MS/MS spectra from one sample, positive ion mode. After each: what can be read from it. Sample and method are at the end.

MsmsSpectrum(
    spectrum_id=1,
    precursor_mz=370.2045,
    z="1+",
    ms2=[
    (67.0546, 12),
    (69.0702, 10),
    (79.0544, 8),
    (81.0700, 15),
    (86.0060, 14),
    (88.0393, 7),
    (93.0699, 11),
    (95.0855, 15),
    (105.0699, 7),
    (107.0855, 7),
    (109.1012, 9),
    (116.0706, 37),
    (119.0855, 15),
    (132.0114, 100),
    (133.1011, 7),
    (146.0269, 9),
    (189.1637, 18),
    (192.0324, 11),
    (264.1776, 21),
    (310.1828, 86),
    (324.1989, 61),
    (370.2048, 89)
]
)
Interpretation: C19H32NO4S+; most likely C19H31NO4S as [M+H]+. No structure assigned. tR 4.3 min.
Peak formulas, by exact mass: 370.2048 C19H32NO4S+ (precursor); 324.1989 C18H30NO2S+ (loss of CH2O2); 310.1828 C17H28NO2S+ (loss of C2H4O2); 264.1776 C16H26NS+; 192.0324 C6H10NO4S+; 189.1637 C14H21+; 146.0269 C5H8NO2S+; 132.0114 C4H6NO2S+; 119.0855 C9H11+; 116.0706 C5H10NO2+; 109.1012 C8H13+; 107.0855 C8H11+; 105.0699 C8H9+; 95.0855 C7H11+; 93.0699 C7H9+; 88.0393 C3H6NO2+; 86.0060 C3H4NS+; 81.0700 C6H9+; 79.0544 C6H7+; 69.0702 C5H9+; 67.0546 C5H7+

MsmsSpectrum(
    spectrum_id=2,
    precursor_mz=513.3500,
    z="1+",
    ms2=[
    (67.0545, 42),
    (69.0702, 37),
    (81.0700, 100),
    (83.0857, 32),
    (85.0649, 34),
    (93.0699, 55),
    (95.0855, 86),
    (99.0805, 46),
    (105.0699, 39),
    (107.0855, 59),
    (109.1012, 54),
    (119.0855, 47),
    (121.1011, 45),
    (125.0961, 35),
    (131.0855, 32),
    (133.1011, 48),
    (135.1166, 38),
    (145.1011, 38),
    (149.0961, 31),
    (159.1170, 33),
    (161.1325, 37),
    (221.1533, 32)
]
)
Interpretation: Fragments with one fitting formula: 161.1325 C12H17+, 159.1170 C12H15+, 145.1011 C11H13+, 131.0855 C10H11+, 119.0855 C9H11+, 109.1012 C8H13+, 107.0855 C8H11+, 105.0699 C8H9+, 95.0855 C7H11+, 93.0699 C7H9+, 83.0857 C6H11+, 81.0700 C6H9+, 69.0702 C5H9+, 67.0545 C5H7+. tR 4.4 min.

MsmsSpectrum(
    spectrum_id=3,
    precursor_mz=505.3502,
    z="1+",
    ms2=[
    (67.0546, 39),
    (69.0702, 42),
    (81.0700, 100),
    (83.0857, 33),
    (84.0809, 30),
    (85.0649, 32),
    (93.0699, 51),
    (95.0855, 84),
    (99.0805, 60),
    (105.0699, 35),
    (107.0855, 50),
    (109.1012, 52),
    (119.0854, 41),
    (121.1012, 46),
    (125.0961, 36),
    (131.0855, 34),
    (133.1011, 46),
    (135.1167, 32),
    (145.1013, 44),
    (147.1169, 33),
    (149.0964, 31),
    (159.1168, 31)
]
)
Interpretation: Fragments with one fitting formula: 159.1168 C12H15+, 147.1169 C11H15+, 145.1013 C11H13+, 131.0855 C10H11+, 119.0854 C9H11+, 109.1012 C8H13+, 107.0855 C8H11+, 105.0699 C8H9+, 95.0855 C7H11+, 93.0699 C7H9+, 84.0809 C5H10N+, 83.0857 C6H11+, 81.0700 C6H9+, 69.0702 C5H9+, 67.0546 C5H7+. tR 4.4 min.

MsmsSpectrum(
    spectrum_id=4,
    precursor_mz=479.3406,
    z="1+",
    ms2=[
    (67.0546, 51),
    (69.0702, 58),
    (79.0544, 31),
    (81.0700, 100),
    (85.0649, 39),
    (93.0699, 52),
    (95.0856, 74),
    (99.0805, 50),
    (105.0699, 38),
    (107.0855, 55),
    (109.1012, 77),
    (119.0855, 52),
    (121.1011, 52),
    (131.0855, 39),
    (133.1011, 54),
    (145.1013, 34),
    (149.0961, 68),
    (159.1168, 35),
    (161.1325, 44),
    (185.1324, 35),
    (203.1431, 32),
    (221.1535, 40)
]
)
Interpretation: Fragments with one fitting formula: 161.1325 C12H17+, 159.1168 C12H15+, 145.1013 C11H13+, 131.0855 C10H11+, 119.0855 C9H11+, 109.1012 C8H13+, 107.0855 C8H11+, 105.0699 C8H9+, 95.0856 C7H11+, 93.0699 C7H9+, 81.0700 C6H9+, 79.0544 C6H7+, 69.0702 C5H9+, 67.0546 C5H7+. tR 4.4 min.

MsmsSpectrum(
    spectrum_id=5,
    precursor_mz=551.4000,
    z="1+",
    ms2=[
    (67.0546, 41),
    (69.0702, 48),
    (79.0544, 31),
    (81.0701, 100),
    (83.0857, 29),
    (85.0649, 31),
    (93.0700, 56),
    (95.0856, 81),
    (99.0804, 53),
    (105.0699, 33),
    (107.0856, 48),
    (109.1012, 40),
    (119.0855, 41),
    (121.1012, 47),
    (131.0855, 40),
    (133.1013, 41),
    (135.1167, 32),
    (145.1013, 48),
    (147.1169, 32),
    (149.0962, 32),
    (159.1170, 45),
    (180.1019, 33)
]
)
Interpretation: Fragments with one fitting formula: 159.1170 C12H15+, 147.1169 C11H15+, 145.1013 C11H13+, 131.0855 C10H11+, 119.0855 C9H11+, 109.1012 C8H13+, 107.0856 C8H11+, 105.0699 C8H9+, 95.0856 C7H11+, 93.0700 C7H9+, 83.0857 C6H11+, 81.0701 C6H9+, 79.0544 C6H7+, 69.0702 C5H9+, 67.0546 C5H7+. tR 4.6 min.

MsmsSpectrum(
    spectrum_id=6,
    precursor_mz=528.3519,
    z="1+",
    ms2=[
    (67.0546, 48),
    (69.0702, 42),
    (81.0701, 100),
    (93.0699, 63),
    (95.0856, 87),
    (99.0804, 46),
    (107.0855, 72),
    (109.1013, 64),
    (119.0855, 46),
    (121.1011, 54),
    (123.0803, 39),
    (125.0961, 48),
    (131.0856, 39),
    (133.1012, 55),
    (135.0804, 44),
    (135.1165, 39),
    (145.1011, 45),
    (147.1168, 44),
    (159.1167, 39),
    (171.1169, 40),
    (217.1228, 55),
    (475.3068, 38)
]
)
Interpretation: C28H50NO8+; most likely C28H46O8 as [M+NH4]+. No structure assigned. A better scan would help confirm this. tR 4.6 min.
Peak formulas, by exact mass: 475.3068 C28H43O6+ (loss of 2 H2O + NH3); 217.1228 C14H17O2+; 171.1169 C13H15+; 159.1167 C12H15+; 147.1168 C11H15+; 145.1011 C11H13+; 135.0804 C9H11O+; 131.0856 C10H11+; 125.0961 C8H13O+; 123.0803 C8H11O+; 119.0855 C9H11+; 109.1013 C8H13+; 107.0855 C8H11+; 99.0804 C6H11O+; 95.0856 C7H11+; 93.0699 C7H9+; 81.0701 C6H9+; 69.0702 C5H9+; 67.0546 C5H7+

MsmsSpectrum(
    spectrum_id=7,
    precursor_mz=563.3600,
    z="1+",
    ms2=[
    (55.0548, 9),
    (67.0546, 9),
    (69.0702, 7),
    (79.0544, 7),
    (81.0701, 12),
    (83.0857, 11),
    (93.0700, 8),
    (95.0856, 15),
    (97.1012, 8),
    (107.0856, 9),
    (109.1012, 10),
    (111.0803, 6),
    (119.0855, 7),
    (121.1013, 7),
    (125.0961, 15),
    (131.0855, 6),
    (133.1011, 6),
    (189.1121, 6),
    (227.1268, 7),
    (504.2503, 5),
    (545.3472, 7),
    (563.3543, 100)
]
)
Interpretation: Fragments with one fitting formula: 131.0855 C10H11+, 119.0855 C9H11+, 109.1012 C8H13+, 107.0856 C8H11+, 97.1012 C7H13+, 95.0856 C7H11+, 93.0700 C7H9+, 83.0857 C6H11+, 81.0701 C6H9+, 79.0544 C6H7+, 69.0702 C5H9+, 67.0546 C5H7+, 55.0548 C4H7+. tR 4.6 min.

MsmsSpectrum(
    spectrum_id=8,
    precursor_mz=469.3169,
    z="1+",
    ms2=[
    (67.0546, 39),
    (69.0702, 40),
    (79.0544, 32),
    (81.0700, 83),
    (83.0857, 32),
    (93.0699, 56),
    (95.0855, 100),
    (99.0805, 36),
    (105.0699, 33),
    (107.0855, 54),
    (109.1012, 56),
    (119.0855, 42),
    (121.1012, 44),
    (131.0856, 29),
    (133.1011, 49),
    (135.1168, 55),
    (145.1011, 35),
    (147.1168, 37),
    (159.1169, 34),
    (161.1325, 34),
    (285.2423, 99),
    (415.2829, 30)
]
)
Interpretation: Tentative composition C26H45O7+. This ion alone may not settle the call. tR 4.6 min.
Peak formulas, by exact mass: 415.2829 C26H39O4+ (loss of 3 H2O); 285.2423 C17H33O3+; 161.1325 C12H17+; 159.1169 C12H15+; 147.1168 C11H15+; 145.1011 C11H13+; 131.0856 C10H11+; 119.0855 C9H11+; 109.1012 C8H13+; 107.0855 C8H11+; 105.0699 C8H9+; 99.0805 C6H11O+; 95.0855 C7H11+; 93.0699 C7H9+; 83.0857 C6H11+; 81.0700 C6H9+; 79.0544 C6H7+; 69.0702 C5H9+; 67.0546 C5H7+

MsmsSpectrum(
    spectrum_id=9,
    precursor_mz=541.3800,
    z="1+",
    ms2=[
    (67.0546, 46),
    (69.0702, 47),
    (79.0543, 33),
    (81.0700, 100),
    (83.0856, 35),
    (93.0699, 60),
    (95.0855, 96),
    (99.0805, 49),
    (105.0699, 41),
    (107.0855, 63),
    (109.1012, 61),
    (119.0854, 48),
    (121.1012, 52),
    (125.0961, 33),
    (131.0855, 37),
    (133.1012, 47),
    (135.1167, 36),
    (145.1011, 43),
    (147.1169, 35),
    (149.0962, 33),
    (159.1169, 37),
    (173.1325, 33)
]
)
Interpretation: Fragments with one fitting formula: 173.1325 C13H17+, 159.1169 C12H15+, 147.1169 C11H15+, 145.1011 C11H13+, 131.0855 C10H11+, 119.0854 C9H11+, 109.1012 C8H13+, 107.0855 C8H11+, 105.0699 C8H9+, 95.0855 C7H11+, 93.0699 C7H9+, 83.0856 C6H11+, 81.0700 C6H9+, 79.0543 C6H7+, 69.0702 C5H9+, 67.0546 C5H7+. tR 4.6 min.

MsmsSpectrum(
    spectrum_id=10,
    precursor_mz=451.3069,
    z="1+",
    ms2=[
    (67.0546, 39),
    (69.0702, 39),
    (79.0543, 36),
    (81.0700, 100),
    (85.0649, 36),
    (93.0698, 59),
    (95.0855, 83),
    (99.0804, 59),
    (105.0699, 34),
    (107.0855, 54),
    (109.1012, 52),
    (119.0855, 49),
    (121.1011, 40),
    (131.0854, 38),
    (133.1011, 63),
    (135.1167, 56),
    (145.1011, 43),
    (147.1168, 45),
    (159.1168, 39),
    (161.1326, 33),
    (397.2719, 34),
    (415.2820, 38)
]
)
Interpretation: C26H43O6+; most likely C26H42O6 as [M+H]+. No structure assigned. tR 4.7 min.
Peak formulas, by exact mass: 415.2820 C26H39O4+ (loss of 2 H2O); 397.2719 C26H37O3+ (loss of 3 H2O); 161.1326 C12H17+; 159.1168 C12H15+; 147.1168 C11H15+; 145.1011 C11H13+; 131.0854 C10H11+; 119.0855 C9H11+; 109.1012 C8H13+; 107.0855 C8H11+; 105.0699 C8H9+; 99.0804 C6H11O+; 95.0855 C7H11+; 93.0698 C7H9+; 85.0649 C5H9O+; 81.0700 C6H9+; 79.0543 C6H7+; 69.0702 C5H9+; 67.0546 C5H7+

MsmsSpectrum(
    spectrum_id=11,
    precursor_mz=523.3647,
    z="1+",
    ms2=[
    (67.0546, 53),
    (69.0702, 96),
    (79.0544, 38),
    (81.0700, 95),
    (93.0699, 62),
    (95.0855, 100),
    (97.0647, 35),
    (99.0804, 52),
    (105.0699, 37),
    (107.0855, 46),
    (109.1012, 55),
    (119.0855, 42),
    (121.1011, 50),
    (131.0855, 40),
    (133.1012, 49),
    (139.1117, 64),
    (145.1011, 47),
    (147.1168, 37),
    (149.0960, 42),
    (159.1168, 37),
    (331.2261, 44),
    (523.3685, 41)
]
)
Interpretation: Tentative composition C30H51O7+. This ion alone may not settle the call. tR 4.8 min.
Peak formulas, by exact mass: 523.3685 C30H51O7+ (precursor); 331.2261 C21H31O3+; 159.1168 C12H15+; 149.0960 C10H13O+; 147.1168 C11H15+; 145.1011 C11H13+; 139.1117 C9H15O+; 131.0855 C10H11+; 119.0855 C9H11+; 109.1012 C8H13+; 107.0855 C8H11+; 105.0699 C8H9+; 99.0804 C6H11O+; 97.0647 C6H9O+; 95.0855 C7H11+; 93.0699 C7H9+; 81.0700 C6H9+; 79.0544 C6H7+; 69.0702 C5H9+; 67.0546 C5H7+

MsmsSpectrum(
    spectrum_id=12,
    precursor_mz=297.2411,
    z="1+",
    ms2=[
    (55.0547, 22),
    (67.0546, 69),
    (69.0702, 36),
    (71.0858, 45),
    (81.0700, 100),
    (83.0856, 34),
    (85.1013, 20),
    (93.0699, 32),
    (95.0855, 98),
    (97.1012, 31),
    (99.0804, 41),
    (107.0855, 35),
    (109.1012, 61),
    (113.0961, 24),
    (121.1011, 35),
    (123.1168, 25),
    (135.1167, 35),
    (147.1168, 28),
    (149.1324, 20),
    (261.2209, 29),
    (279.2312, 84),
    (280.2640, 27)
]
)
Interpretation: Tentative composition C18H33O3+. A better scan would help confirm this. tR 4.8 min.
Peak formulas, by exact mass: 279.2312 C18H31O2+ (loss of H2O); 261.2209 C18H29O+ (loss of 2 H2O); 149.1324 C11H17+; 147.1168 C11H15+; 123.1168 C9H15+; 113.0961 C7H13O+; 109.1012 C8H13+; 107.0855 C8H11+; 99.0804 C6H11O+; 97.1012 C7H13+; 95.0855 C7H11+; 93.0699 C7H9+; 85.1013 C6H13+; 83.0856 C6H11+; 81.0700 C6H9+; 71.0858 C5H11+; 69.0702 C5H9+; 67.0546 C5H7+; 55.0547 C4H7+

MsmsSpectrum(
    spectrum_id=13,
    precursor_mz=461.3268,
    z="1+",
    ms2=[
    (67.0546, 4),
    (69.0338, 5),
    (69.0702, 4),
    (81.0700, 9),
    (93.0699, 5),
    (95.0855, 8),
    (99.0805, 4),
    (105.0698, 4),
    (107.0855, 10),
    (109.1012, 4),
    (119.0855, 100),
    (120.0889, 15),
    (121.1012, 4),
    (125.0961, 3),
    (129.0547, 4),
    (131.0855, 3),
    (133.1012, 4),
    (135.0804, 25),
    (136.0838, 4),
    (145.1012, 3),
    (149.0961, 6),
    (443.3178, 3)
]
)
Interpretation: Tentative composition C28H45O5+. tR 4.8 min.
Peak formulas, by exact mass: 149.0961 C10H13O+; 135.0804 C9H11O+; 119.0855 C9H11+; 109.1012 C8H13+; 107.0855 C8H11+; 95.0855 C7H11+; 93.0699 C7H9+; 81.0700 C6H9+; 69.0338 C4H5O+

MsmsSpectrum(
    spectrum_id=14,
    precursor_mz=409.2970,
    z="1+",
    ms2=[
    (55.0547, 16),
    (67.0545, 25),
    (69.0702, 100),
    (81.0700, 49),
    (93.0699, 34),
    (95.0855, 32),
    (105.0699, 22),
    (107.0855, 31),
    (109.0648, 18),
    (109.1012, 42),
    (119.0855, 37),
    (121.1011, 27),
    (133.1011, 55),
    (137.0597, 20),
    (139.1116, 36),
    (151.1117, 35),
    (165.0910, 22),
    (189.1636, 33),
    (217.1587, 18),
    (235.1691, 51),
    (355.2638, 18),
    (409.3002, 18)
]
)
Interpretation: Tentative composition C24H41O5+. tR 4.9 min.
Peak formulas, by exact mass: 355.2638 C24H35O2+ (loss of 3 H2O); 235.1691 C15H23O2+; 217.1587 C15H21O+; 189.1636 C14H21+; 165.0910 C10H13O2+; 151.1117 C10H15O+; 139.1116 C9H15O+; 137.0597 C8H9O2+; 119.0855 C9H11+; 109.1012 C8H13+; 109.0648 C7H9O+; 107.0855 C8H11+; 105.0699 C8H9+; 95.0855 C7H11+; 93.0699 C7H9+; 81.0700 C6H9+; 69.0702 C5H9+; 67.0545 C5H7+; 55.0547 C4H7+

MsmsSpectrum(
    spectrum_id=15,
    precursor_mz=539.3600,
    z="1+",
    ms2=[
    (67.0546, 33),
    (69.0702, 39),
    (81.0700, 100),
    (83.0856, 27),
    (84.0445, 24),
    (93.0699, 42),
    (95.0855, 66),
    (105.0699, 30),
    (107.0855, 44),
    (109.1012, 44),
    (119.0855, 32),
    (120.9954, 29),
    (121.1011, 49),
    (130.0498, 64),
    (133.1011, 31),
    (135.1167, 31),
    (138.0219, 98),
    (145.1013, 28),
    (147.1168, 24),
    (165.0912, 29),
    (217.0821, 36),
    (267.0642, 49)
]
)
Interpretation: Fragments with one fitting formula: 147.1168 C11H15+, 145.1013 C11H13+, 130.0498 C5H8NO3+, 119.0855 C9H11+, 109.1012 C8H13+, 107.0855 C8H11+, 105.0699 C8H9+, 95.0855 C7H11+, 93.0699 C7H9+, 84.0445 C4H6NO+, 83.0856 C6H11+, 81.0700 C6H9+, 69.0702 C5H9+, 67.0546 C5H7+. tR 4.9 min.

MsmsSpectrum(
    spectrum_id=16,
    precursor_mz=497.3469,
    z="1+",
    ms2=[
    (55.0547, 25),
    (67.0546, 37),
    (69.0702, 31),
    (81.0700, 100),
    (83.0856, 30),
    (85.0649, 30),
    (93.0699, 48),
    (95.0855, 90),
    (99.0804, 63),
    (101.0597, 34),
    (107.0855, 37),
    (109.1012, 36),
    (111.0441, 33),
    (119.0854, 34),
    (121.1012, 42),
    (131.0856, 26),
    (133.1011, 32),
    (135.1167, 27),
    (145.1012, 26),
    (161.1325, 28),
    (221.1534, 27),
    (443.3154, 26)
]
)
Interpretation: Tentative composition C28H49O7+. This ion alone may not settle the call. tR 4.9 min.
Peak formulas, by exact mass: 443.3154 C28H43O4+ (loss of 3 H2O); 221.1534 C14H21O2+; 161.1325 C12H17+; 145.1012 C11H13+; 131.0856 C10H11+; 119.0854 C9H11+; 111.0441 C6H7O2+; 109.1012 C8H13+; 107.0855 C8H11+; 101.0597 C5H9O2+; 99.0804 C6H11O+; 95.0855 C7H11+; 93.0699 C7H9+; 85.0649 C5H9O+; 83.0856 C6H11+; 81.0700 C6H9+; 69.0702 C5H9+; 67.0546 C5H7+; 55.0547 C4H7+

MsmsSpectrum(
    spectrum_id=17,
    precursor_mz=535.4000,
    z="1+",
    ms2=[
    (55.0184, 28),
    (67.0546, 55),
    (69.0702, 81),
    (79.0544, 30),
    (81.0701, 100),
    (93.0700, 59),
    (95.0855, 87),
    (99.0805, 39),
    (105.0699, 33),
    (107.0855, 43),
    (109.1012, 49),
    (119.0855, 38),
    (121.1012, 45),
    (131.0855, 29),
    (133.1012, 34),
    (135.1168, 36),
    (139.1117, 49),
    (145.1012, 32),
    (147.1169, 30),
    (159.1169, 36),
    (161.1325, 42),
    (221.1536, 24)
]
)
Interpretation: C32H55O6+; most likely C32H54O6 as [M+H]+. No structure assigned. tR 5.0 min.
Chance of each structure for C32H54O6 [M+H]+: C=CC=CC(C)C1OC(=O)CCC=CC(C)C(O)CC(O)C=CC(C)C(O)C(C)CC(C)CCC(O)C1C: 0.21; C=CC=CC(C)C(O)C(C)C1CCC(C)CC(C)C(O)C(C)C=CC(O)CC(O)C(C)C=CCCC(=O)O1: 0.03; none of these: 0.76
Peak formulas, by exact mass: 221.1536 C14H21O2+; 161.1325 C12H17+; 159.1169 C12H15+; 147.1169 C11H15+; 145.1012 C11H13+; 139.1117 C9H15O+; 131.0855 C10H11+; 119.0855 C9H11+; 109.1012 C8H13+; 107.0855 C8H11+; 105.0699 C8H9+; 99.0805 C6H11O+; 95.0855 C7H11+; 93.0700 C7H9+; 81.0701 C6H9+; 79.0544 C6H7+; 69.0702 C5H9+; 67.0546 C5H7+; 55.0184 C3H3O+

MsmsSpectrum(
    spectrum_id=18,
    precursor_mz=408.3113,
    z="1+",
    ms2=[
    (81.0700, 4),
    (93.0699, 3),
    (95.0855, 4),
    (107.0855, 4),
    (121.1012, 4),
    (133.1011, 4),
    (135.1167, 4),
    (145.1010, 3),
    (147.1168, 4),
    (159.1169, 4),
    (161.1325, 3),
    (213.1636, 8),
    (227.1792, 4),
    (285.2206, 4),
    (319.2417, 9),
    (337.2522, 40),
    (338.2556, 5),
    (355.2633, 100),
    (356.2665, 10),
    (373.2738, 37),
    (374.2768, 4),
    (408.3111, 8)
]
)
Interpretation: [M+NH4]+ of C24H38O4; a weak lead is 7alpha-hydroxy-3-oxo-5beta-cholan-24-oate, CC(CCC(=O)O)C1CCC2C3C(O)CC4CC(=O)CCC4(C)C3CCC12C or something close to it. Likely class: Steroids and steroid derivatives. tR 5.0 min.
Chance of each structure for C24H38O4 [M+NH4]+: Apocholic acid, CC(CCC(=O)O)C1CCC2=C3CCC4CC(O)CCC4(C)C3CC(O)C21C: 0.30; 7alpha-hydroxy-3-oxo-5beta-cholan-24-oate, CC(CCC(=O)O)C1CCC2C3C(O)CC4CC(=O)CCC4(C)C3CCC12C: 0.12; none of these: 0.58
Peak formulas, by exact mass: 408.3111 C24H42NO4+ (precursor); 373.2738 C24H37O3+ (loss of H2O + NH3); 355.2633 C24H35O2+ (loss of 2 H2O + NH3); 337.2522 C24H33O+ (loss of H9NO3); 319.2417 C24H31+ (loss of H11NO4); 213.1636 C16H21+; 159.1169 C12H15+; 147.1168 C11H15+; 107.0855 C8H11+

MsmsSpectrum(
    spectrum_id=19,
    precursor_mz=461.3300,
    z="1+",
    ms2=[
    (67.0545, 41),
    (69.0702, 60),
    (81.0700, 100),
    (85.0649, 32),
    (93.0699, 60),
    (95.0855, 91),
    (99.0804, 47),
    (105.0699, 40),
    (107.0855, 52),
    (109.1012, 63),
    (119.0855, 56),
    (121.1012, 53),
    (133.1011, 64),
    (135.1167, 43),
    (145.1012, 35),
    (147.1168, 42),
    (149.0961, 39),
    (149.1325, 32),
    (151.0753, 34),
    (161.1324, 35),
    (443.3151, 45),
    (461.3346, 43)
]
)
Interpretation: Fragments with one fitting formula: 161.1324 C12H17+, 149.1325 C11H17+, 147.1168 C11H15+, 145.1012 C11H13+, 119.0855 C9H11+, 109.1012 C8H13+, 107.0855 C8H11+, 105.0699 C8H9+, 95.0855 C7H11+, 93.0699 C7H9+, 81.0700 C6H9+, 69.0702 C5H9+, 67.0545 C5H7+. Candidate ion formulas, none certain: C25H49O5S+ (score 0.12, explains 95%). tR 5.0 min.

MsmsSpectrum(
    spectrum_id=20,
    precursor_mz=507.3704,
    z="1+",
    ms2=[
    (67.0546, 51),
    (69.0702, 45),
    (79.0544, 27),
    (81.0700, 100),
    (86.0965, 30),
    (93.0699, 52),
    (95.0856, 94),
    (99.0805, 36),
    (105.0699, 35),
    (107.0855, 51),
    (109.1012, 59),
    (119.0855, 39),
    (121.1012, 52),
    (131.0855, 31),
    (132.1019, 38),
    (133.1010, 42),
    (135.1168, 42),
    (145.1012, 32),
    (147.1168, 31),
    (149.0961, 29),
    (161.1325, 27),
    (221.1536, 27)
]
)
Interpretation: Fragments with one fitting formula: 161.1325 C12H17+, 147.1168 C11H15+, 145.1012 C11H13+, 131.0855 C10H11+, 119.0855 C9H11+, 109.1012 C8H13+, 107.0855 C8H11+, 105.0699 C8H9+, 95.0856 C7H11+, 93.0699 C7H9+, 86.0965 C5H12N+, 81.0700 C6H9+, 79.0544 C6H7+, 69.0702 C5H9+, 67.0546 C5H7+. Candidate ion formulas, none certain: C31H47N4O2+ (score 0.08, explains 100%). tR 5.0 min.

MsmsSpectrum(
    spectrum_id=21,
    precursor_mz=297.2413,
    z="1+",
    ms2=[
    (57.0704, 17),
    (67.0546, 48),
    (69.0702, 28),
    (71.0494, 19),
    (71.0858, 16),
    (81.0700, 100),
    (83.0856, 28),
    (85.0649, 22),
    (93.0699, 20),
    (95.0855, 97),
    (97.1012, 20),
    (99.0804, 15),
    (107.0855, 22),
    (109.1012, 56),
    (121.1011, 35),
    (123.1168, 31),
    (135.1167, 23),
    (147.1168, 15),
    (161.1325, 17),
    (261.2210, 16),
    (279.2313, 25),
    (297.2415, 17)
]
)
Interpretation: Tentatively the lipid FA 18:1;O2 (C18H34O4, [M+H-H2O]+). tR 5.1 min.
Peak formulas, by exact mass: 297.2415 C18H33O3+ (precursor); 279.2313 C18H31O2+ (loss of H2O); 261.2210 C18H29O+ (loss of 2 H2O); 161.1325 C12H17+; 147.1168 C11H15+; 123.1168 C9H15+; 109.1012 C8H13+; 107.0855 C8H11+; 99.0804 C6H11O+; 97.1012 C7H13+; 95.0855 C7H11+; 93.0699 C7H9+; 85.0649 C5H9O+; 83.0856 C6H11+; 81.0700 C6H9+; 71.0858 C5H11+; 71.0494 C4H7O+; 69.0702 C5H9+; 67.0546 C5H7+; 57.0704 C4H9+

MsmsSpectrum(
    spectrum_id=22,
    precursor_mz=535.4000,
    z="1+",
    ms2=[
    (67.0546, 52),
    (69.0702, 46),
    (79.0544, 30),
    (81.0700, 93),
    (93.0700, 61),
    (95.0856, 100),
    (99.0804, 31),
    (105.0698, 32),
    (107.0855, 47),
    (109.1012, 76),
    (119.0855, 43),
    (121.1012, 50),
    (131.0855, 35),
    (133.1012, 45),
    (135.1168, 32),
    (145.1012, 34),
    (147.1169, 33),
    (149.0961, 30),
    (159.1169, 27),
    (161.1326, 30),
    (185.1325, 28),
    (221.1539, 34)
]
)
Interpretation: C32H55O6+; most likely C32H54O6 as [M+H]+. No structure assigned. tR 5.2 min.
Chance of each structure for C32H54O6 [M+H]+: C=CC=CC(C)C1OC(=O)CCC=CC(C)C(O)CC(O)C=CC(C)C(O)C(C)CC(C)CCC(O)C1C: 0.21; C=CC=CC(C)C(O)C(C)C1CCC(C)CC(C)C(O)C(C)C=CC(O)CC(O)C(C)C=CCCC(=O)O1: 0.03; none of these: 0.76
Peak formulas, by exact mass: 221.1539 C14H21O2+; 185.1325 C14H17+; 161.1326 C12H17+; 159.1169 C12H15+; 149.0961 C10H13O+; 147.1169 C11H15+; 145.1012 C11H13+; 131.0855 C10H11+; 119.0855 C9H11+; 109.1012 C8H13+; 107.0855 C8H11+; 105.0698 C8H9+; 99.0804 C6H11O+; 95.0856 C7H11+; 93.0700 C7H9+; 81.0700 C6H9+; 79.0544 C6H7+; 69.0702 C5H9+; 67.0546 C5H7+

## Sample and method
Sample origin: Homo sapiens
MS platform: Q Exactive
Study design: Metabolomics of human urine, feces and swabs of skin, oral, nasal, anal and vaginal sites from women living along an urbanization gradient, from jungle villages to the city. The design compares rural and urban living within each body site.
Preparation in this study: Dry swabs extracted with ethanol-water (9:1) or methanol for urine, with sulfa drug internal standards; reverse-phase C18 LC-MS, positive electrospray, Q Exactive.
Clinical group: healthy
Material: feces
Method: C18 positive ESI, Q Exactive
Extract: ethanol-water (9:1)
Project: Amerindians UrbanizationGradient
Repository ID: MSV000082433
